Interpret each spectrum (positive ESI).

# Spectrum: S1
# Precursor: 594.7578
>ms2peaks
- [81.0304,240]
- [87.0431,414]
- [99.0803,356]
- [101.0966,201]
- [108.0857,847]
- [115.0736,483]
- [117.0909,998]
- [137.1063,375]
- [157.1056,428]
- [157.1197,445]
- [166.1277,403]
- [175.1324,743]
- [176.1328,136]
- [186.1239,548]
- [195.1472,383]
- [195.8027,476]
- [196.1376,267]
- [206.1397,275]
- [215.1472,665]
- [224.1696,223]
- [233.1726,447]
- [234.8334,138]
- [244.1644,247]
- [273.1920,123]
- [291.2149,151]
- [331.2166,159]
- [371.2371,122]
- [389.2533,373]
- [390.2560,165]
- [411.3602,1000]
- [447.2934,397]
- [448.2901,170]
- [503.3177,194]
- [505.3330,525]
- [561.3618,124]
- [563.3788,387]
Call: By mass alone: 137.1063 C8H13N2+, 117.0909 C6H13O2+, 99.0803 C6H11O+, 87.0431 C4H7O2+. Formula: undetermined. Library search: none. Retention 9.0 min.

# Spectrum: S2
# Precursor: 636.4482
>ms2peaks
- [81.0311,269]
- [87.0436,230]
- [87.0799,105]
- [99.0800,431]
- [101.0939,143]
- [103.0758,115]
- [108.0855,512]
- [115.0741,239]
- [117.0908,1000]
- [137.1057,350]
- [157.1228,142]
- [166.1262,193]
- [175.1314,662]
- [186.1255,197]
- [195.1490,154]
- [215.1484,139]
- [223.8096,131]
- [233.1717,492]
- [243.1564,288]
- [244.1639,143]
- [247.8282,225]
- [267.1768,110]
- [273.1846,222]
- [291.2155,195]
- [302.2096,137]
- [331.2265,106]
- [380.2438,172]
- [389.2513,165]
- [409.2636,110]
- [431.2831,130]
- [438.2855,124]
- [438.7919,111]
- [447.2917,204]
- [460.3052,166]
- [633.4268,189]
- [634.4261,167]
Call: By mass alone: 117.0908 C6H13O2+, 99.0800 C6H11O+, 87.0799 C5H11O+, 87.0436 C4H7O2+. Formula: undetermined. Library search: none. Retention 9.1 min.

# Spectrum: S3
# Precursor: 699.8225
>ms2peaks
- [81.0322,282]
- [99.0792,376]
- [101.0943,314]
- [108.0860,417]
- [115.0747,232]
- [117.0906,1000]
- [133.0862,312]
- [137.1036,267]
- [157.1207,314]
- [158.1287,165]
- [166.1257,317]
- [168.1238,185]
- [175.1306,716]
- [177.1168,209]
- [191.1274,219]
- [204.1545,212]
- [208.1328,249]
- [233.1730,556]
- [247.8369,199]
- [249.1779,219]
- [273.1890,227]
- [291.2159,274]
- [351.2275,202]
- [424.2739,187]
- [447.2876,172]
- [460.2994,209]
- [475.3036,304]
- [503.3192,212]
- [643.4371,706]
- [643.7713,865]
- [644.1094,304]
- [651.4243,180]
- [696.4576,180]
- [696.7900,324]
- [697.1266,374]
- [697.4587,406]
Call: By mass alone: 168.1238 C7H14N5+, 117.0906 C6H13O2+, 115.0747 C6H11O2+. Formula: undetermined. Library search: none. Retention 9.1 min.

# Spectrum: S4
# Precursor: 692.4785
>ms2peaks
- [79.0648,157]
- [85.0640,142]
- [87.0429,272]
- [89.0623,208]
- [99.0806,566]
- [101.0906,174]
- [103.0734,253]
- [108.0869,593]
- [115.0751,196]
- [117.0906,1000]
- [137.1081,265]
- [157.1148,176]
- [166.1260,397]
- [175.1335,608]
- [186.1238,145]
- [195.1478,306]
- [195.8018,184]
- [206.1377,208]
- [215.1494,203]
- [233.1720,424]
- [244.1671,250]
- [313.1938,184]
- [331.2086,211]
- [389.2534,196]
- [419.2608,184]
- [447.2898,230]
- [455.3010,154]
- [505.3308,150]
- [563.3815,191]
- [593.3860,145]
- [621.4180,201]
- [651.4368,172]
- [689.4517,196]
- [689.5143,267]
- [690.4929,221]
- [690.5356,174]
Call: By mass alone: 117.0906 C6H13O2+, 115.0751 C6H11O2+, 99.0806 C6H11O+. Formula: undetermined. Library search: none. Retention 9.1 min.

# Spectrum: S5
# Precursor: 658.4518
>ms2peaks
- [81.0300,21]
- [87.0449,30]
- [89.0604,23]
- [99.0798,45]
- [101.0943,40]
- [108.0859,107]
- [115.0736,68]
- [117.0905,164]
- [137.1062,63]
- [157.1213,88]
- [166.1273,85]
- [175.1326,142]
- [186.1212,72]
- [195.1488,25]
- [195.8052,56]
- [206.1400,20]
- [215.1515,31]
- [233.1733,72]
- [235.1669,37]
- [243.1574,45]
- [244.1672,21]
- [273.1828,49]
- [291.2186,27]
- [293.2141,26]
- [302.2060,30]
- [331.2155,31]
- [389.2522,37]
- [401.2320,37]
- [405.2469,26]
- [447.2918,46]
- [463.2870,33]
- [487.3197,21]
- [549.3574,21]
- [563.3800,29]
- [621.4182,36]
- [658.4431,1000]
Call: By mass alone: 137.1062 C8H13N2+, 117.0905 C6H13O2+. Formula: undetermined. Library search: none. Retention 9.0 min.

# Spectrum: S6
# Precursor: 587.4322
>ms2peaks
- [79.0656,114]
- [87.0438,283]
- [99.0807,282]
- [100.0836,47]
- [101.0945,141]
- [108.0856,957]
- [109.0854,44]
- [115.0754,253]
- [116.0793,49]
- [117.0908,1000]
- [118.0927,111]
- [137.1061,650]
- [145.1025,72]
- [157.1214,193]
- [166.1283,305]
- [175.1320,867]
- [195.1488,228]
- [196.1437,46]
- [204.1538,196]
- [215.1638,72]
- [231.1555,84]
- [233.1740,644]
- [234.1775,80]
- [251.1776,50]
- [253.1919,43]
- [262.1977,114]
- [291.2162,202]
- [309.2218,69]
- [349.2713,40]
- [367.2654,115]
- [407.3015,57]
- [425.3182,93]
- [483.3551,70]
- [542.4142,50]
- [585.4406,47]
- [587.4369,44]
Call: By mass alone: 137.1061 C8H13N2+, 117.0908 C6H13O2+, 115.0754 C6H11O2+, 99.0807 C6H11O+, 87.0438 C4H7O2+. Formula: undetermined. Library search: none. Retention 9.0 min.

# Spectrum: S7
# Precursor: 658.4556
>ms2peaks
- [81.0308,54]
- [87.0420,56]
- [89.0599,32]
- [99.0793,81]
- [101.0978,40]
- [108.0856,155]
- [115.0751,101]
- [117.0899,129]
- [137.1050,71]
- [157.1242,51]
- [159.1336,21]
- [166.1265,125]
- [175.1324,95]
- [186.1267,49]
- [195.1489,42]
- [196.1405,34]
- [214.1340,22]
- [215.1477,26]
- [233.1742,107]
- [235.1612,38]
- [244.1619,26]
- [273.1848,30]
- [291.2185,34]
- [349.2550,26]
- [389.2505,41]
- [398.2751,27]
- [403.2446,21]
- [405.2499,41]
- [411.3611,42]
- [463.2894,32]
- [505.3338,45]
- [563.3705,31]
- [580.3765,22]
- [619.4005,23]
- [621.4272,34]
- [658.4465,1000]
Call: By mass alone: 115.0751 C6H11O2+, 89.0599 C4H9O2+. Commonly read as 89.0599 (polyethylene glycol unit), though other structures fit. Formula: undetermined. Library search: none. Retention 9.0 min.

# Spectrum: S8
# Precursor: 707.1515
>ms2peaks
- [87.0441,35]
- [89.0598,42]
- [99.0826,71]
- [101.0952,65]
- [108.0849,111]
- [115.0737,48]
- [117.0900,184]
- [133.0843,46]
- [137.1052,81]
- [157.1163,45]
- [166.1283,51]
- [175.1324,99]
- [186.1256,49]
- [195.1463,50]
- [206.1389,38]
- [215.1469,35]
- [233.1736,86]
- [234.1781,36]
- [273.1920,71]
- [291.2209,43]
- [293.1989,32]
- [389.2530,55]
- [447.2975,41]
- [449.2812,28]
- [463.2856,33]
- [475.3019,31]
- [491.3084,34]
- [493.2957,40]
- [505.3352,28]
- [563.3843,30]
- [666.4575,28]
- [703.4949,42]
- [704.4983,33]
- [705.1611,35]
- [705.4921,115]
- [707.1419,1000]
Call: By mass alone: 89.0598 C4H9O2+, 87.0441 C4H7O2+. Commonly read as 89.0598 (polyethylene glycol unit), though other structures fit. Formula: undetermined. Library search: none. Retention 9.1 min.

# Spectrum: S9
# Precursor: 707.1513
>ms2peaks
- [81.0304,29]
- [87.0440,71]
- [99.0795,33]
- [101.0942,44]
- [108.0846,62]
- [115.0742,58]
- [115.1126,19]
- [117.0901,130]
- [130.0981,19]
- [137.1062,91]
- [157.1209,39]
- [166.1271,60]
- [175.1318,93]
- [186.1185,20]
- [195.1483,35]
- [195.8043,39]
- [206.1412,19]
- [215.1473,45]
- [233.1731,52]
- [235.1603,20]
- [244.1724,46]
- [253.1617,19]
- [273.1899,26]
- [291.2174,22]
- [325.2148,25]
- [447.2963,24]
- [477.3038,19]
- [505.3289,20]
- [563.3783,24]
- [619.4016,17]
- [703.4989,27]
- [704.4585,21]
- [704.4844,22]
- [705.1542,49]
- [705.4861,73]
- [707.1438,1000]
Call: By mass alone: 137.1062 C8H13N2+, 87.0440 C4H7O2+. Formula: undetermined. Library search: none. Retention 9.1 min.

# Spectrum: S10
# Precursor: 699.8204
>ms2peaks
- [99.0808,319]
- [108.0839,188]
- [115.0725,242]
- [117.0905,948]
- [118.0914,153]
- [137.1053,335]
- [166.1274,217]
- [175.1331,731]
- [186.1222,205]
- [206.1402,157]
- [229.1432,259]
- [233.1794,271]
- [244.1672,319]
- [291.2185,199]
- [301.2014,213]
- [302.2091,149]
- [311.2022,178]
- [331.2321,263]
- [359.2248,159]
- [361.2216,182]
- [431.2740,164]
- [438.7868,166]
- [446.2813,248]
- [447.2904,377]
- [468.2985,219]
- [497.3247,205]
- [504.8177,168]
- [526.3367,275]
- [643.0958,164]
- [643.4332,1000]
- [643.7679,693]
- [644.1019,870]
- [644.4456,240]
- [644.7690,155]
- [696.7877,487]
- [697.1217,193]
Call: By mass alone: 117.0905 C6H13O2+. Formula: undetermined. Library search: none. Retention 9.1 min.

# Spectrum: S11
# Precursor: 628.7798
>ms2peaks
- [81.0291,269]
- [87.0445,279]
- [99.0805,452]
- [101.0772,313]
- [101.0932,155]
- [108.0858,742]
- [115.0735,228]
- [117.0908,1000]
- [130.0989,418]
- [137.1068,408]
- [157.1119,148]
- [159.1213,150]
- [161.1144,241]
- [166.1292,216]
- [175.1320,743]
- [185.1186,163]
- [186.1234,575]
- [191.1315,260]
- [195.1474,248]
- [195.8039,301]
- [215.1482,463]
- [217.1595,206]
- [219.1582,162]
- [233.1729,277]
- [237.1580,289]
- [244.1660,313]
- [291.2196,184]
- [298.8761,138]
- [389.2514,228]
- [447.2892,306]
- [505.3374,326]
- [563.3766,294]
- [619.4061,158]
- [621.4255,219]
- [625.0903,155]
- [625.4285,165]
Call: By mass alone: 137.1068 C8H13N2+, 117.0908 C6H13O2+, 99.0805 C6H11O+. Formula: undetermined. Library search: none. Retention 9.1 min.

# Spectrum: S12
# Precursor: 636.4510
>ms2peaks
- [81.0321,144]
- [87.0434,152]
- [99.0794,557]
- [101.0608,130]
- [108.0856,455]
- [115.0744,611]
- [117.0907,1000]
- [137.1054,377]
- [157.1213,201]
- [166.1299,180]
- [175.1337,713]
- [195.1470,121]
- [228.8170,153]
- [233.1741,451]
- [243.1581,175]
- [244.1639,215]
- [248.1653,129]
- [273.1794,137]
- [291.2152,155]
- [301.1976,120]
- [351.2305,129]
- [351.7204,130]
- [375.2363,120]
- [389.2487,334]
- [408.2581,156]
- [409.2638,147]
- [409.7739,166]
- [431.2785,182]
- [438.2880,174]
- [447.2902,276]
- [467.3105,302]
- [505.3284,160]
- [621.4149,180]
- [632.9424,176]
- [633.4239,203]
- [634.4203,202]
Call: By mass alone: 117.0907 C6H13O2+, 87.0434 C4H7O2+. Formula: undetermined. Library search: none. Retention 9.1 min.

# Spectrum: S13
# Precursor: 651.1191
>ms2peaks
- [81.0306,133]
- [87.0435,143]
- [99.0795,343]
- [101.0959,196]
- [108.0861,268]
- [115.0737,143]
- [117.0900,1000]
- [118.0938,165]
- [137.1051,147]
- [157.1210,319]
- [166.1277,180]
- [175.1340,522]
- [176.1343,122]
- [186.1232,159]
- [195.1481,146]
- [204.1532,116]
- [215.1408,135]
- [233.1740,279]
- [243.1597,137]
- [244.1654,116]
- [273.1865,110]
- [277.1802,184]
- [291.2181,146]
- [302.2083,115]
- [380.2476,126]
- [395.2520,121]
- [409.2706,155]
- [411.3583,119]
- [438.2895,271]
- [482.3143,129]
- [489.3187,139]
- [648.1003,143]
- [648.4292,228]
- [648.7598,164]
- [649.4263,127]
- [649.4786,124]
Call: By mass alone: 101.0959 C6H13O+, 87.0435 C4H7O2+. Formula: undetermined. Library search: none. Retention 9.0 min.

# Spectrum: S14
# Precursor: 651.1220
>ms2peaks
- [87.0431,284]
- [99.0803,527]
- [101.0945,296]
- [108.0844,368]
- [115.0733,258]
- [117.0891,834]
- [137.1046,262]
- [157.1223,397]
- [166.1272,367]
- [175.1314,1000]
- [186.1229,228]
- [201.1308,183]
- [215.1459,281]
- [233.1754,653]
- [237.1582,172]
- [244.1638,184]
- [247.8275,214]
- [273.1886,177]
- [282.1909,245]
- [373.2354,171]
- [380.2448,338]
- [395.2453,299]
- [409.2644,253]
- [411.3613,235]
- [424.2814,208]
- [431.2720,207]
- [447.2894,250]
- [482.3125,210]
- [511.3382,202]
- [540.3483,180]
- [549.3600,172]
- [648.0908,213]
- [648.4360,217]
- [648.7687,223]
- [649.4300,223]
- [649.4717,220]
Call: By mass alone: 157.1223 C9H17O2+, 99.0803 C6H11O+, 87.0431 C4H7O2+. Formula: undetermined. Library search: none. Retention 9.0 min.

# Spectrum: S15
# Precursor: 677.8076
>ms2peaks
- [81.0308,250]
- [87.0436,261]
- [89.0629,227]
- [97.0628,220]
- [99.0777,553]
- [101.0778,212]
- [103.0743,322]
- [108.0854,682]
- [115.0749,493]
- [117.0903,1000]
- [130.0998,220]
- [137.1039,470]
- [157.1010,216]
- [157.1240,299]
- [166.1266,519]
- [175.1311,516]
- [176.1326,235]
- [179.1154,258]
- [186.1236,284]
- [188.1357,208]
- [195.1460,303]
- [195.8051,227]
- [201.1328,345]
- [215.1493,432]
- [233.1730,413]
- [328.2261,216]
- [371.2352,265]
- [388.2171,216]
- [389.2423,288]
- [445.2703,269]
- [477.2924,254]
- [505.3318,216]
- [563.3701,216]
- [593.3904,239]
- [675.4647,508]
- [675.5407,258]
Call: By mass alone: 157.1010 C12H13+, 115.0749 C6H11O2+, 87.0436 C4H7O2+. Formula: undetermined. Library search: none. Retention 9.1 min.
